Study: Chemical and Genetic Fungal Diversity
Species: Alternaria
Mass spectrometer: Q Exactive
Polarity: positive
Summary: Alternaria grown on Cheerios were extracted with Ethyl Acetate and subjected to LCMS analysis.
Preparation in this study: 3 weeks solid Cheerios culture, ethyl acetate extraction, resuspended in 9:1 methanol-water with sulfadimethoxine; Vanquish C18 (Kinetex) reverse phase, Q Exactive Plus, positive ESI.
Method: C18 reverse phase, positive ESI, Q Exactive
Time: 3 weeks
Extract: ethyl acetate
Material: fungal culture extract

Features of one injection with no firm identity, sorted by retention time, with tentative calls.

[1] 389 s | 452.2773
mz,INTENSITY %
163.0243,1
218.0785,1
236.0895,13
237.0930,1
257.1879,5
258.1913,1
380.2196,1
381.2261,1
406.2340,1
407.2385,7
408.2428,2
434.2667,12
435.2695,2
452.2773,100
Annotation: Tentatively Antibiotic PF 1052, CCC(C)C1C(=O)C(=C(O)C2C3C(C)CC(C)CC3C=CC2C2(C)OC2C)C(=O)N1C or a related isomer (C26H39NO4, [M+Na]+). Likely class: Pyrrolidines. Estimated probability 0.54.
Possible structures for C26H39NO4 [M+Na]+ (probability): Antibiotic PF 1052, CCC(C)C1C(=O)C(=C(O)C2C3C(C)CC(C)CC3C=CC2C2(C)OC2C)C(=O)N1C (54%); C=C(C(C)O)C1C=CC2CC(C)CC(C)C2C1C(O)=C1C(=O)C(C(C)CC)N(C)C1=O (4%); Trichobotrysin A, CCC(C)C1C(=O)C(=C(O)C2C3C(C)CCCC3C=C(C)C2C2(C)OC2C)C(=O)N1C (4%); something else (38%)
Assigned peaks: 452.2773 C26H39NNaO4+ (precursor); 434.2667 C26H37NNaO3+ (loss of H2O); 406.2340 C24H33NNaO3+ (loss of C2H6O); 380.2196 C22H31NNaO3+ (loss of C4H8O); 257.1879 C16H26NaO+; 236.0895 C10H15NNaO4+; 218.0785 C10H13NNaO3+

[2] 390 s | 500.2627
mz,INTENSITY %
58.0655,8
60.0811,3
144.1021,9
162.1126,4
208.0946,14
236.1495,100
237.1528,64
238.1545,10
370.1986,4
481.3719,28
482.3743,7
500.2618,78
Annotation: Likely formula C26H39NO7 ([M+Na]+, ion C26H39NNaO7+). This ion alone may not settle the call. Estimated probability 0.77.
Assigned peaks: 500.2618 C26H39NNaO7+ (precursor); 236.1495 C10H22NO5+; 208.0946 C9H15NNaO3+; 144.1021 C7H14NO2+; 58.0655 C3H8N+

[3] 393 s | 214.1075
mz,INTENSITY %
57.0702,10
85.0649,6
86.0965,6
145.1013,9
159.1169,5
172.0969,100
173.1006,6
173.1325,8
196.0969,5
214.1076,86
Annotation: Likely formula C10H15NO4 ([M+H]+, ion C10H16NO4+). Estimated probability 0.70.
Assigned peaks: 214.1076 C10H16NO4+ (precursor); 196.0969 C10H14NO3+ (loss of H2O); 172.0969 C8H14NO3+ (loss of C2H2O); 86.0965 C5H12N+; 85.0649 C5H9O+; 57.0702 C4H9+

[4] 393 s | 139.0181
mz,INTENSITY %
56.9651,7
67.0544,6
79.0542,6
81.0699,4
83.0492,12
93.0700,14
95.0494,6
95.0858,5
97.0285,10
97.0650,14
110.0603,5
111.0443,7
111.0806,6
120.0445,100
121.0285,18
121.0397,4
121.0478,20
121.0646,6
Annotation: Probably not a sample metabolite as such: calcium adduct ion, CaC4H7N2O+. This scan alone may not settle the call. Estimated probability 0.77.

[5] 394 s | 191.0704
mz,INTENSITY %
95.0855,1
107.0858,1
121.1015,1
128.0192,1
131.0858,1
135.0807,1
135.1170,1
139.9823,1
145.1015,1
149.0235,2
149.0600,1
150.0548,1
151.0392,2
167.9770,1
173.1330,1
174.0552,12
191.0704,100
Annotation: Probably not a sample metabolite as such: calcium adduct ion, CaC5H15N2O3+. Estimated probability 0.74.

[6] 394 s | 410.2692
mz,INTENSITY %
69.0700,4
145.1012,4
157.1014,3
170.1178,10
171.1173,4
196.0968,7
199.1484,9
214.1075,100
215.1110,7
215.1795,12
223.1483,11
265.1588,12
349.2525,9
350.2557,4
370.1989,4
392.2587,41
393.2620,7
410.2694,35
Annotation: Precursor loses H2O to 392.2587. Low-mass fragments fit 170.1178 C9H16NO2+.

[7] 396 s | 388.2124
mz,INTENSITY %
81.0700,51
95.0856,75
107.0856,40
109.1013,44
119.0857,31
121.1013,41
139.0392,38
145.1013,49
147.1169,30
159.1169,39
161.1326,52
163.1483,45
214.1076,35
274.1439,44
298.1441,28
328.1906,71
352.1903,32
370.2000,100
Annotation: Likely formula C22H29NO5 ([M+H]+, ion C22H30NO5+). Estimated probability 0.76.
Assigned peaks: 352.1903 C22H26NO3+ (loss of 2 H2O); 328.1906 C20H26NO3+ (loss of C2H4O2); 298.1441 C18H20NO3+ (loss of C4H10O2); 274.1439 C16H20NO3+; 214.1076 C10H16NO4+; 163.1483 C12H19+; 161.1326 C12H17+; 159.1169 C12H15+; 147.1169 C11H15+; 145.1013 C11H13+; 139.0392 C7H7O3+; 121.1013 C9H13+; 119.0857 C9H11+; 109.1013 C8H13+; 107.0856 C8H11+; 95.0856 C7H11+; 81.0700 C6H9+

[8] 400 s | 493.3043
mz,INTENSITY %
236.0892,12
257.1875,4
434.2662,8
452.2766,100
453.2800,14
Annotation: Tentative composition C28H42N2NaO4+. This ion alone may not settle the call. Estimated probability 0.59.
Assigned peaks: 452.2766 C26H39NNaO4+ (loss of C2H3N); 434.2662 C26H37NNaO3+ (loss of C2H5NO); 257.1875 C16H26NaO+; 236.0892 C10H15NNaO4+

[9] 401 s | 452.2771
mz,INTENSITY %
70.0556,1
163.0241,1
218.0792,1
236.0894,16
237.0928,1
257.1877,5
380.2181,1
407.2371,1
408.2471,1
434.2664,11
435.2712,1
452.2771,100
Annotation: Tentatively Antibiotic PF 1052, CCC(C)C1C(=O)C(=C(O)C2C3C(C)CC(C)CC3C=CC2C2(C)OC2C)C(=O)N1C or a related isomer (C26H39NO4, [M+Na]+). Likely class: Pyrrolidines. Estimated probability 0.54.
Possible structures for C26H39NO4 [M+Na]+ (probability): Antibiotic PF 1052, CCC(C)C1C(=O)C(=C(O)C2C3C(C)CC(C)CC3C=CC2C2(C)OC2C)C(=O)N1C (54%); C=C(C(C)O)C1C=CC2CC(C)CC(C)C2C1C(O)=C1C(=O)C(C(C)CC)N(C)C1=O (4%); Trichobotrysin A, CCC(C)C1C(=O)C(=C(O)C2C3C(C)CCCC3C=C(C)C2C2(C)OC2C)C(=O)N1C (4%); something else (38%)
Assigned peaks: 452.2771 C26H39NNaO4+ (precursor); 434.2664 C26H37NNaO3+ (loss of H2O); 257.1877 C16H26NaO+; 236.0894 C10H15NNaO4+; 218.0792 C10H13NNaO3+

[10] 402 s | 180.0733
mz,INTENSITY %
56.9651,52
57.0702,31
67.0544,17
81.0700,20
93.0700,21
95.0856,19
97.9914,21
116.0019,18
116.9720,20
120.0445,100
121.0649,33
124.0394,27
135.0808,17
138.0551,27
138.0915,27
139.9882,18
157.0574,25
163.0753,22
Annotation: Low-mass fragments fit 57.0702 C4H9+.

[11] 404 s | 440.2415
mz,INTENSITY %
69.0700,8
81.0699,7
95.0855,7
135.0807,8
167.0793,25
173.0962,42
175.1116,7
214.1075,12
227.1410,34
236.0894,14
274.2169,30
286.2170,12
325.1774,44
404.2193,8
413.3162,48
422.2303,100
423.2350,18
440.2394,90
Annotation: Precursor loses H2O to 422.2303. Low-mass fragments fit 135.0807 C9H11O+, 95.0855 C7H11+, 81.0699 C6H9+, 69.0700 C5H9+.

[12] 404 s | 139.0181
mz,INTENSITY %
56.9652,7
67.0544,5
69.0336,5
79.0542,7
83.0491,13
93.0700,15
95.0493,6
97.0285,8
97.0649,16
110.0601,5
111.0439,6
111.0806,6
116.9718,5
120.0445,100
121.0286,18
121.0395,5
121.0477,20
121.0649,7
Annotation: Probably not a sample metabolite as such: calcium adduct ion, CaC4H7N2O+. This scan alone may not settle the call. Estimated probability 0.77.

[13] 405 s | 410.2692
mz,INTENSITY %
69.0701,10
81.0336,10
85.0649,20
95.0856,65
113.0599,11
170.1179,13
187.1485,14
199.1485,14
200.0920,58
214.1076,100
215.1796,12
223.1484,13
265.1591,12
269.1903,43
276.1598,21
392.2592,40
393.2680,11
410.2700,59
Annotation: Tentative composition C26H36NO3+. Possibly formed in the source. Estimated probability 0.80.
Assigned peaks: 410.2700 C26H36NO3+ (precursor); 392.2592 C26H34NO2+ (loss of H2O); 276.1598 C16H22NO3+; 269.1903 C19H25O+; 265.1591 C19H21O+; 223.1484 C17H19+; 215.1796 C16H23+; 199.1485 C15H19+; 187.1485 C14H19+; 170.1179 C9H16NO2+; 113.0599 C6H9O2+; 95.0856 C7H11+; 85.0649 C5H9O+; 81.0336 C5H5O+; 69.0701 C5H9+

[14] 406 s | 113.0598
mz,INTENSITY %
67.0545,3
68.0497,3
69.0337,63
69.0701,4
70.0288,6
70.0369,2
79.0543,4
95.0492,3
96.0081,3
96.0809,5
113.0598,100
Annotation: [M+H-H2O]+ of C6H10O3; best candidate, uncertain: (Hydroxyethyl)methacrylate, C=C(C)C(=O)OCCO. Estimated probability 0.67.
Possible structures for C6H10O3 [M+H-H2O]+ (probability): (Hydroxyethyl)methacrylate, C=C(C)C(=O)OCCO (67%); something else (33%)
Assigned peaks: 113.0598 C6H9O2+ (precursor); 95.0492 C6H7O+ (loss of H2O); 69.0701 C5H9+ (loss of CO2); 69.0337 C4H5O+ (loss of C2H4O); 67.0545 C5H7+ (loss of CH2O2)

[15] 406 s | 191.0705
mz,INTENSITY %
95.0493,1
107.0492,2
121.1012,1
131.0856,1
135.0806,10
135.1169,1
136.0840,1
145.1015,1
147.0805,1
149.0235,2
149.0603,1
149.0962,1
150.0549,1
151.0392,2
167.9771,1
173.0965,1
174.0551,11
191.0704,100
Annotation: Probably not a sample metabolite as such: calcium adduct ion, CaC5H15N2O3+. Estimated probability 0.74.

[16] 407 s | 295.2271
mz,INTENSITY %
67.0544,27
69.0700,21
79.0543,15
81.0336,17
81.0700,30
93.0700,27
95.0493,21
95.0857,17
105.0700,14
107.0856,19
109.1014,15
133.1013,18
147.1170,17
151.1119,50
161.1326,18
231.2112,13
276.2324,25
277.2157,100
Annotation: Tentatively the lipid FA 18:3;O (C18H30O3, [M+H]+). Estimated probability 0.56.
Assigned peaks: 277.2157 C18H29O2+ (loss of H2O); 231.2112 C17H27+ (loss of CH2O2 + H2O); 161.1326 C12H17+; 151.1119 C10H15O+; 147.1170 C11H15+; 133.1013 C10H13+; 109.1014 C8H13+; 107.0856 C8H11+; 105.0700 C8H9+; 95.0857 C7H11+; 95.0493 C6H7O+; 93.0700 C7H9+; 81.0700 C6H9+; 81.0336 C5H5O+; 79.0543 C6H7+; 69.0700 C5H9+; 67.0544 C5H7+

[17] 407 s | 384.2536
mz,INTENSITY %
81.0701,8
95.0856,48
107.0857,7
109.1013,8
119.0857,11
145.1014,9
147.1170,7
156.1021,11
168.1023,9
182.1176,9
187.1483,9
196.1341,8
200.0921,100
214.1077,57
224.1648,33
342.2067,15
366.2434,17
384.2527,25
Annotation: Tentative composition C24H34NO3+.

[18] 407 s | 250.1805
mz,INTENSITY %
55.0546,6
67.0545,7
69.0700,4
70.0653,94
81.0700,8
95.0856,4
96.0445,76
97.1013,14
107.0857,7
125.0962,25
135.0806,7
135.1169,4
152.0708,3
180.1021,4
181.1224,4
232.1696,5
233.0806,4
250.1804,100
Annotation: [M+H]+ of C15H23NO2; best candidate, uncertain: 1-(2,3-dihydro-1H-pyrrol-1-yl)-2-methyldec-8-ene-1,3-dione, CC=CCCCCC(=O)C(C)C(=O)N1C=CCC1. Likely class: Organooxygen compounds. Estimated probability 0.51.
Possible structures for C15H23NO2 [M+H]+ (probability): 1-(2,3-dihydro-1H-pyrrol-1-yl)-2-methyldec-8-ene-1,3-dione, CC=CCCCCC(=O)C(C)C(=O)N1C=CCC1 (51%); something else (49%)
Assigned peaks: 250.1804 C15H24NO2+ (precursor); 232.1696 C15H22NO+ (loss of H2O); 181.1224 C11H17O2+ (loss of C4H7N); 180.1021 C10H14NO2+ (loss of C5H10); 135.1169 C10H15+; 135.0806 C9H11O+; 125.0962 C8H13O+; 107.0857 C8H11+; 97.1013 C7H13+; 96.0445 C5H6NO+; 95.0856 C7H11+; 81.0700 C6H9+; 70.0653 C4H8N+; 69.0700 C5H9+; 67.0545 C5H7+; 55.0546 C4H7+

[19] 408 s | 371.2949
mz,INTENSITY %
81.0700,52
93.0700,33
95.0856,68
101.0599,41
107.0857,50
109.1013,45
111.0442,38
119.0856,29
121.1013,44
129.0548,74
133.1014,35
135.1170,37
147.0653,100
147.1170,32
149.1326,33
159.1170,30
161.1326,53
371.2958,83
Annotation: Composition C25H39O2+; not identified further. Estimated probability 1.00.
Assigned peaks: 371.2958 C25H39O2+ (precursor); 161.1326 C12H17+; 159.1170 C12H15+; 149.1326 C11H17+; 147.1170 C11H15+; 135.1170 C10H15+; 133.1014 C10H13+; 121.1013 C9H13+; 119.0856 C9H11+; 111.0442 C6H7O2+; 109.1013 C8H13+; 107.0857 C8H11+; 101.0599 C5H9O2+; 95.0856 C7H11+; 93.0700 C7H9+; 81.0700 C6H9+

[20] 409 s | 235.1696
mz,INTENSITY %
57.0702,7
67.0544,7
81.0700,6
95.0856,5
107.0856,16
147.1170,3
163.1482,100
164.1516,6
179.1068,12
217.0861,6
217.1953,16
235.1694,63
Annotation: Likely formula C15H22O2 ([M+H]+, ion C15H23O2+). Estimated probability 0.75.
Possible structures for C15H22O2 [M+H]+ (probability): ethenyl 3,5-dimethyladamantane-1-carboxylate, C=COC(=O)C12CC3CC(C)(CC(C)(C3)C1)C2 (21%); (3,5-dimethyl-1-adamantyl) prop-2-enoate, C=CC(=O)OC12CC3CC(C)(CC(C)(C3)C1)C2 (4%); something else (75%)
Assigned peaks: 235.1694 C15H23O2+ (precursor); 179.1068 C11H15O2+ (loss of C4H8); 163.1482 C12H19+ (loss of C3H4O2); 107.0856 C8H11+; 95.0856 C7H11+; 81.0700 C6H9+; 67.0544 C5H7+; 57.0702 C4H9+

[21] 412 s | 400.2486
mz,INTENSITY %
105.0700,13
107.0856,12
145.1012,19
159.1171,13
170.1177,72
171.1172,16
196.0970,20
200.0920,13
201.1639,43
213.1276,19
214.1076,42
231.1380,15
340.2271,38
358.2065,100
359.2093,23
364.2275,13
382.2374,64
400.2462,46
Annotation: Composition C24H34NO4+; not identified further. Estimated probability 1.00.
Assigned peaks: 400.2462 C24H34NO4+ (precursor); 382.2374 C24H32NO3+ (loss of H2O); 364.2275 C24H30NO2+ (loss of 2 H2O); 340.2271 C22H30NO2+ (loss of C2H4O2); 231.1380 C15H19O2+; 214.1076 C10H16NO4+; 213.1276 C15H17O+; 201.1639 C15H21+; 200.0920 C9H14NO4+; 196.0970 C10H14NO3+; 171.1172 C13H15+; 170.1177 C9H16NO2+; 159.1171 C12H15+; 145.1012 C11H13+; 107.0856 C8H11+; 105.0700 C8H9+

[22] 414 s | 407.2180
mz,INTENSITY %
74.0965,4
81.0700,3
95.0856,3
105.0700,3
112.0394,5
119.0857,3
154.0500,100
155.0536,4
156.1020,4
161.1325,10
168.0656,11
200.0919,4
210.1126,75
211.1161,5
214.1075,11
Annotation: Candidate ion formulas, none certain: C21H31N2O6+ (87% of fragment height). Assuming C21H31N2O6+: peaks explained: 214.1075 C10H16NO4+, 210.1126 C11H16NO3+, 168.0656 C8H10NO3+, 161.1325 C12H17+, 156.1020 C8H14NO2+, 154.0500 C7H8NO3+, 112.0394 C5H6NO2+, 74.0965 C4H12N+.

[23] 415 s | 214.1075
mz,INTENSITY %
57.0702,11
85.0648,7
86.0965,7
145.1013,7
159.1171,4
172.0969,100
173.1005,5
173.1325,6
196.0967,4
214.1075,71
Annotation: Likely formula C10H15NO4 ([M+H]+, ion C10H16NO4+). Estimated probability 0.71.
Assigned peaks: 214.1075 C10H16NO4+ (precursor); 196.0967 C10H14NO3+ (loss of H2O); 172.0969 C8H14NO3+ (loss of C2H2O); 86.0965 C5H12N+; 85.0648 C5H9O+; 57.0702 C4H9+

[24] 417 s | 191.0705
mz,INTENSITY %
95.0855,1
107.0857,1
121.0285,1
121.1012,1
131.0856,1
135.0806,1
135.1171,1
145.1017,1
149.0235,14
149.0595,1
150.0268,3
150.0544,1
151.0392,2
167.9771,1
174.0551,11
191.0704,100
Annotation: Composition C11H11O3+; not identified further. This scan alone may not settle the call. Estimated probability 0.97.
Possible structures for C11H12O4 [M+H-H2O]+ (probability): 2-propoxycarbonylbenzoic acid, CCCOC(=O)c1ccccc1C(=O)O (36%); something else (64%)
Assigned peaks: 191.0704 C11H11O3+ (precursor); 151.0392 C8H7O3+ (loss of C3H4); 149.0235 C8H5O3+ (loss of C3H6); 135.0806 C9H11O+ (loss of C2O2); 107.0857 C8H11+ (loss of C3O3)

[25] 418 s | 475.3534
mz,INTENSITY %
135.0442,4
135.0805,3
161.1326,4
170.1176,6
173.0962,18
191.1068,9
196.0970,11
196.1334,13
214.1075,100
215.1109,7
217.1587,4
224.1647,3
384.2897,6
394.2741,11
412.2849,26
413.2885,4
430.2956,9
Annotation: Candidate ion formulas, none certain: C28H47N2O4+ (92% of fragment height). The first would be C28H46N2O4 as [M+H]+. Assuming C28H47N2O4+: fragments: 430.2956 C26H40NO4+, 412.2849 C26H38NO3+, 394.2741 C26H36NO2+, 384.2897 C25H38NO2+, 217.1587 C15H21O+, 214.1075 C10H16NO4+, 196.1334 C11H18NO2+, 196.0970 C10H14NO3+, 191.1068 C12H15O2+, 173.0962 C12H13O+, 170.1176 C9H16NO2+, 135.0442 C8H7O2+.
